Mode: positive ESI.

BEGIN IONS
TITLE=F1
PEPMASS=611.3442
83.0854 41 C6H11+
108.0807 49 C7H10N+
120.0807 44 C8H10N+
124.0757 41 C7H10NO+
126.0219 89
138.0913 73 C8H12NO+
148.0752 75 C9H10NO+
150.0910 52 C9H12NO+
166.0864 160 C9H12NO2+
167.0894 74
168.1025 86 C9H14NO2+
180.1017 999 C10H14NO2+
181.1047 57
293.1855 40 C16H25N2O3+
294.1895 50
303.1693 88 C17H23N2O3+
305.1857 71 C17H25N2O3+
335.2365 94 C24H31O+
460.2494 63 C29H34NO4+
478.2620 151 C32H34N2O2+•
496.2704 57 C29H38NO6+
514.2833 100 C32H38N2O4+•
END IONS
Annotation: Likely formula C33H46N4O7 ([M+H]+, ion C33H47N4O7+). This scan alone may not settle the call. tR 5.5 min.

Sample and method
Organism: Mus musculus
MS platform: Q Exactive
Study: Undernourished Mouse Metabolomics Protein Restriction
